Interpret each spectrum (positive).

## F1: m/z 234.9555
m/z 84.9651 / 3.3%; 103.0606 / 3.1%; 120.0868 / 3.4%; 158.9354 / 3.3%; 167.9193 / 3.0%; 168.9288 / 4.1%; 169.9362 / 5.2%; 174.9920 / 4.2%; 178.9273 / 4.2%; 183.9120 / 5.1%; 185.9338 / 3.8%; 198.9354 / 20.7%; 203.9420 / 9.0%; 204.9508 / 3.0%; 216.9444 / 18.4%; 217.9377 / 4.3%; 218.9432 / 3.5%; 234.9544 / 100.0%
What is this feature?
Reads as inorganic or metal-containing ion. Eluted at 1.9 min.

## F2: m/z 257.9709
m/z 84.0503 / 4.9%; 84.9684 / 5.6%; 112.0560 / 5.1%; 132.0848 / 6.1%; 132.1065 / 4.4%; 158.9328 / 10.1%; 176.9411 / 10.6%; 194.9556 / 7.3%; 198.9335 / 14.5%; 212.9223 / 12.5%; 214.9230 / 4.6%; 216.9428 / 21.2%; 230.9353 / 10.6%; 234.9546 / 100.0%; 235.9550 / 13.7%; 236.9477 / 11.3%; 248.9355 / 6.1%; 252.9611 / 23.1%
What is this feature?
Reads as inorganic or metal-containing ion. Eluted at 1.9 min.

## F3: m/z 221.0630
m/z 80.0545 / 4.5%; 84.9669 / 4.0%; 107.0651 / 40.9%; 108.0728 / 68.4%; 109.0776 / 4.4%; 149.0137 / 4.5%; 159.0832 / 12.7%; 163.9702 / 4.6%; 169.0677 / 5.6%; 170.0746 / 6.5% (C9H13ClN+); 176.9825 / 6.1%; 185.0863 / 72.3% (C9H14ClN2+); 186.0939 / 100.0%; 187.0968 / 9.3%; 194.9968 / 4.0%; 221.0636 / 20.6% (C9H15Cl2N2+ (precursor))
What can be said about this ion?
Tentative composition C9H15Cl2N2+. A better scan would help confirm this. Eluted at 2.0 min.

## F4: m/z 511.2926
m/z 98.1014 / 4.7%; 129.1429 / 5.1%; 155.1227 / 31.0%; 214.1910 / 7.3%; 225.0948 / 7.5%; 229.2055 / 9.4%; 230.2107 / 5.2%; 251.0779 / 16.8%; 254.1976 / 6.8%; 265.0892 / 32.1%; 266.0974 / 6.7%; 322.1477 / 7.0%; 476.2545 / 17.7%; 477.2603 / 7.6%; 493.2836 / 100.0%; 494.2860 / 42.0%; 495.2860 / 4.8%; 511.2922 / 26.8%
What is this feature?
Neutral losses: H2O to 493.2836, H2O + NH3 to 476.2545. No confident formula. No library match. Eluted at 2.0 min.

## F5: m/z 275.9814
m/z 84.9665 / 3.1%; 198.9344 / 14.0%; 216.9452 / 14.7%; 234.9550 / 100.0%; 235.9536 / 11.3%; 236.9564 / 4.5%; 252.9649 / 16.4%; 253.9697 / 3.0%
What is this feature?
Reads as inorganic or metal-containing ion. Eluted at 2.1 min.

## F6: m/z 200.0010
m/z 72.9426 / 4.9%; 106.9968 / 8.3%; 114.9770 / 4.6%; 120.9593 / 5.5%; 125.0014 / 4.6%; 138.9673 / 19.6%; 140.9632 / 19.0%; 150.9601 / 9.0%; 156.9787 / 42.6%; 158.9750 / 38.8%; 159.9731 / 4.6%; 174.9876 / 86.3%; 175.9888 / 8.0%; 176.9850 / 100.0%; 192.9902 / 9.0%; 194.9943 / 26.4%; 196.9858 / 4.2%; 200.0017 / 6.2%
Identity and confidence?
Reads as inorganic or metal-containing ion. Eluted at 2.1 min.

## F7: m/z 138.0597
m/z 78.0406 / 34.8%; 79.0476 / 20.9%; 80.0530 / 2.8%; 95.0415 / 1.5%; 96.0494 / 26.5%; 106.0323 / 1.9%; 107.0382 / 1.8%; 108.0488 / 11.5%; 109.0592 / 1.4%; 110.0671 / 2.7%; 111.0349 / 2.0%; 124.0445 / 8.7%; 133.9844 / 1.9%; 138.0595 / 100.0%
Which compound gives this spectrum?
Neutral losses: CH2O to 108.0488, C2H2O to 96.0494. No confident formula. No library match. Eluted at 2.2 min.

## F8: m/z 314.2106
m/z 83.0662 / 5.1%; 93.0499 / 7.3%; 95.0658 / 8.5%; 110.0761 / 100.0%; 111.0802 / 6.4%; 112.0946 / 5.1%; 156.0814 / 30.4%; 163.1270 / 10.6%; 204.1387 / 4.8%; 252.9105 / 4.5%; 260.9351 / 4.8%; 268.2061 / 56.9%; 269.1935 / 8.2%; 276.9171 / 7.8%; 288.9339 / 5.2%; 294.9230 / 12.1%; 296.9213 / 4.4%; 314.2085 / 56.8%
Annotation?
Tentative composition C15H28N3O4+. Eluted at 2.3 min.

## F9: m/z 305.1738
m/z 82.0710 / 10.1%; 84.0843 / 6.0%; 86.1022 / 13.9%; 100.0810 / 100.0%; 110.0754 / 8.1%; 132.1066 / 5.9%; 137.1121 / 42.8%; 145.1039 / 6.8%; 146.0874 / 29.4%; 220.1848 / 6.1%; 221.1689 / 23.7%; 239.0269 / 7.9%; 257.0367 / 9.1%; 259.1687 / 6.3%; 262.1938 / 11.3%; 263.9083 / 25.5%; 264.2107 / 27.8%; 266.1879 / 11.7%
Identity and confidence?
Tentative composition C13H25N2O6+. A better scan would help confirm this. Much of the strong signal is not assigned to this ion. Eluted at 2.3 min.

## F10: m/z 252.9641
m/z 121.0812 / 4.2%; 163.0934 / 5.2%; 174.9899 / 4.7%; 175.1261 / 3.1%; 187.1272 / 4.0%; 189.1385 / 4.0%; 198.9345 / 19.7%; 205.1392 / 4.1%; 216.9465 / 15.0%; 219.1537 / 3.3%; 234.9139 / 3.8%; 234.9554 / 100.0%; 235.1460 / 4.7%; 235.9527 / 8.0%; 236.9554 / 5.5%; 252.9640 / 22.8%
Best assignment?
Reads as inorganic or metal-containing ion. Eluted at 2.3 min.

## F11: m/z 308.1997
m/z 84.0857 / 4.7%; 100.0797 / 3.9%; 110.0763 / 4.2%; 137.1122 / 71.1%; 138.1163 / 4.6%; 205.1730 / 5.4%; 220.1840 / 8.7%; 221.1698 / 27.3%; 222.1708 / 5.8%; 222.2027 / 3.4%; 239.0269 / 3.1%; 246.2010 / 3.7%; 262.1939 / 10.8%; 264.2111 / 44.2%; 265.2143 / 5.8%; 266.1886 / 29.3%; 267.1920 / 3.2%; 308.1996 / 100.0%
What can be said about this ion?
Tentative composition C16H26N3O3+. A better scan would help confirm this. Eluted at 2.4 min.

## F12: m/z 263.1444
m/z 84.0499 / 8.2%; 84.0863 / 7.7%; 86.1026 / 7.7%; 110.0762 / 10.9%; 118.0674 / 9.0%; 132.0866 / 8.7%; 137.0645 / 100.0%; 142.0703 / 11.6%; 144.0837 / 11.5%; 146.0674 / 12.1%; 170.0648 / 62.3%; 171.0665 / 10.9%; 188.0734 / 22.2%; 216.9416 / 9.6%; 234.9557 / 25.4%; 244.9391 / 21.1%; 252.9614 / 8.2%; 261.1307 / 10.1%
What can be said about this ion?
Candidate ion formulas, none certain: C11H23N2O3S+ 0.12. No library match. Eluted at 2.4 min.

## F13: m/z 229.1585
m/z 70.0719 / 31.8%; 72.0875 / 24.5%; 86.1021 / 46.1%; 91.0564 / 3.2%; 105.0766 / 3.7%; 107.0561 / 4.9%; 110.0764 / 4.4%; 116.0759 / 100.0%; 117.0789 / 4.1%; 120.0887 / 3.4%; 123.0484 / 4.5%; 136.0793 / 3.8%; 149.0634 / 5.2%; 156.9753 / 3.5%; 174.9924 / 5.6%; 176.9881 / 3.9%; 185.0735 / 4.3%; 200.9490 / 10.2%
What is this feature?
Tentative composition C16H21O+. Possibly formed in the source. Much of the strong signal is not assigned to this ion. Eluted at 2.4 min.

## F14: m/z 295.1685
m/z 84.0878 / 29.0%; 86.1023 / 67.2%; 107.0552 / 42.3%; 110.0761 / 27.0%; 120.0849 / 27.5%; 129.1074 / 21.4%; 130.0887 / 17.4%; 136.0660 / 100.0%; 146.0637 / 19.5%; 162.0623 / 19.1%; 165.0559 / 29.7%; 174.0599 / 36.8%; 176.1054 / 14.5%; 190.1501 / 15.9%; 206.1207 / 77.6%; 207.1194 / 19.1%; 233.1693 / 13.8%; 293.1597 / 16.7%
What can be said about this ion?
Tentative composition C15H23N2O4+. A better scan would help confirm this. Eluted at 2.5 min.

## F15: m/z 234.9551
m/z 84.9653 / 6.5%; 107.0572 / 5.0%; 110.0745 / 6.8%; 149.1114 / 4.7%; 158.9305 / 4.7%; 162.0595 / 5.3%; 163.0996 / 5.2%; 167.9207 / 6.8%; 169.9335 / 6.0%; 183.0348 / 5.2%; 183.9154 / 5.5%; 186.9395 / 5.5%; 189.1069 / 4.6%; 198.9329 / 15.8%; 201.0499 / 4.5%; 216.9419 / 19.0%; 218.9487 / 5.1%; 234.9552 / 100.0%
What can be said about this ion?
Reads as inorganic or metal-containing ion. A better scan would help confirm this. Eluted at 2.5 min.

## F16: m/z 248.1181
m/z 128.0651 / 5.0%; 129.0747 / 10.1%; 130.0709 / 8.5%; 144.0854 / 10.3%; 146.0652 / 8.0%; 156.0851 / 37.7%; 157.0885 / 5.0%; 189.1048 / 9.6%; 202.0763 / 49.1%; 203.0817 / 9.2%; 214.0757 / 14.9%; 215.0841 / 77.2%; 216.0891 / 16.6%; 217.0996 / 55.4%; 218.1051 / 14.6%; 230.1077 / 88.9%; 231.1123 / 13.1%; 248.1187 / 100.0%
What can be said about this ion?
Neutral losses: H2O to 230.1077, C2H6O to 202.0763. No confident formula. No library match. Eluted at 2.5 min.

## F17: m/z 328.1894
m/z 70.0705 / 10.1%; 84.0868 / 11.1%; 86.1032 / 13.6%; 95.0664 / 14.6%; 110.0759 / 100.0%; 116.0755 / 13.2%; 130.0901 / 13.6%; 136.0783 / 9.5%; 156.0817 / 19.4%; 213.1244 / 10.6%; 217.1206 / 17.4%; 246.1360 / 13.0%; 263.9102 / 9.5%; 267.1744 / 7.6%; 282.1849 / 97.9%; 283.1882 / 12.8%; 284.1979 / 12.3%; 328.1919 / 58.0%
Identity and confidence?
Tentative composition C15H26N3O5+. Eluted at 2.5 min.

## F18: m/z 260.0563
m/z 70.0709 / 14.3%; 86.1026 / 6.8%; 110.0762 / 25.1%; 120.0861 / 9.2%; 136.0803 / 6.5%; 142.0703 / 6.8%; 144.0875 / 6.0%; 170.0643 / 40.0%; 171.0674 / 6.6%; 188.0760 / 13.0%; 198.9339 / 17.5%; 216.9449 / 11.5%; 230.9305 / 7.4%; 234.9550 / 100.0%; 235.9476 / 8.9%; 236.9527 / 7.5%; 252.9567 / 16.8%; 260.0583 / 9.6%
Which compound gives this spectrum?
Probably not a sample metabolite as such: iron adduct ion, FeC7H19NO4Na+. Eluted at 2.6 min.

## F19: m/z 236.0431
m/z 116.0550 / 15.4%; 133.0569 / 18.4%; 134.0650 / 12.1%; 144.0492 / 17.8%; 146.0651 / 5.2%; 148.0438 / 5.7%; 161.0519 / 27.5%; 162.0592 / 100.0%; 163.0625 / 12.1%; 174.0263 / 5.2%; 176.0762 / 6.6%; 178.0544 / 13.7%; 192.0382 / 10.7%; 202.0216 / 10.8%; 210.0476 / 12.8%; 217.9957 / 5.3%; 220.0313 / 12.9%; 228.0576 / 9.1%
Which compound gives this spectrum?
Candidate ion formulas, none certain: C8H14NO3S2+ 0.24. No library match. Eluted at 2.6 min.

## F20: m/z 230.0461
m/z 116.0539 / 17.0% (C5H10NS+); 116.0745 / 10.6%; 117.0585 / 9.0%; 134.0650 / 19.2% (C5H12NOS+); 135.0687 / 8.0%; 144.0494 / 28.1% (C6H10NOS+); 145.0543 / 7.3%; 162.0595 / 100.0% (C6H12NO2S+); 163.0623 / 44.1%; 192.0353 / 12.3% (C6H10NO4S+); 202.0196 / 7.8%; 203.0240 / 8.7%; 210.0484 / 10.3%; 211.0504 / 16.6%; 220.0320 / 16.0%; 221.0346 / 6.7%; 228.0575 / 8.3%; 230.0446 / 11.3% (C7H13NNaO4S+ (precursor))
Which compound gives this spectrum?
C7H13NNaO4S+; most likely C7H13NO4S as [M+Na]+. No structure assigned. This ion alone may not settle the call. Eluted at 2.6 min.

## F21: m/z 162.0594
m/z 79.0603 / 3.1%; 89.0441 / 41.1%; 91.0591 / 3.2%; 105.0496 / 4.2%; 106.0706 / 6.4% (C4H12NS+); 107.0543 / 11.6% (C4H11OS+); 116.0543 / 100.0% (C5H10NS+); 117.0597 / 10.3%; 133.0573 / 9.8%; 134.0648 / 35.4% (C5H12NOS+); 144.0495 / 59.0% (C6H10NOS+); 145.0537 / 8.1%; 162.0594 / 50.0% (C6H12NO2S+ (precursor))
What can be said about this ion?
C6H12NO2S+; most likely C6H11NO2S as [M+H]+. No structure assigned. A better scan would help confirm this. Eluted at 2.6 min.

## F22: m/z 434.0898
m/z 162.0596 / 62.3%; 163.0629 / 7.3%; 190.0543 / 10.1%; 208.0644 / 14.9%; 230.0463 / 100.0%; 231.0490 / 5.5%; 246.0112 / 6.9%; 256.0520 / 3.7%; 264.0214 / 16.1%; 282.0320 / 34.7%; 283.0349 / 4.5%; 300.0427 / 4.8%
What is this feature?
Candidate ion formulas, none certain: C15H20N3O10S+ 0.19. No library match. Eluted at 2.7 min.

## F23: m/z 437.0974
m/z 162.0597 / 38.2%; 163.0629 / 4.7%; 190.0540 / 5.6%; 208.0648 / 6.8%; 230.0463 / 100.0% (C12H8NO4+); 231.0496 / 12.4%; 246.0111 / 3.7%; 264.0217 / 9.5%; 282.0320 / 20.3%; 411.0794 / 3.2%
Best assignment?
Tentative composition C20H18N2NaO8+. Eluted at 2.7 min.

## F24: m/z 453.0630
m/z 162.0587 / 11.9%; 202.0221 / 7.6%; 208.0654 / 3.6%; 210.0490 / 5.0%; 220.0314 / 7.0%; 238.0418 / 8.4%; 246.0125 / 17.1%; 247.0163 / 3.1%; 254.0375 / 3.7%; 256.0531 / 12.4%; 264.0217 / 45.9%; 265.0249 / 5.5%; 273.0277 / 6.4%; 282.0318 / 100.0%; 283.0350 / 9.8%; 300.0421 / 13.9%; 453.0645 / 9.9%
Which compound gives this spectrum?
Candidate ion formulas, none certain: C18H17N2O10S+ 0.19. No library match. Eluted at 2.7 min.

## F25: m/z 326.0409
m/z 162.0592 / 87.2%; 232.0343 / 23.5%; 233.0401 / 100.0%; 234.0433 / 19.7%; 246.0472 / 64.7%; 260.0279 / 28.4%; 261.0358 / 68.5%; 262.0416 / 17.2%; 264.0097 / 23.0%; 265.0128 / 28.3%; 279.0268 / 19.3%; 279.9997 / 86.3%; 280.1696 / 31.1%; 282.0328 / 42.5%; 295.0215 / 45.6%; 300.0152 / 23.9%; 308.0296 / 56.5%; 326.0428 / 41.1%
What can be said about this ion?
[M+H]+ of C11H11N5O3S2, probably Urothion, CSc1c(C(O)CO)sc2nc3nc(N)[nH]c(=O)c3nc12. Eluted at 2.7 min.

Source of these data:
Organism or sample type: Mus musculus
MS platform: impact
Study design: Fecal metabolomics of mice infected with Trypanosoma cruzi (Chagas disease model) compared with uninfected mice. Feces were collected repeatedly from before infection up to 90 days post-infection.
Treatment: Trypanosoma cruzi infection (CL+Luc)
Latitude and longitude as deposited: 32.84 N, 117.26 W
Method: LC-MS C18 positive ESI, maXis Impact
Extract: 50% methanol
Infection phase: post
Material: feces
Time: day 28 post-infection
Health: Chagas disease (infected)
Accession: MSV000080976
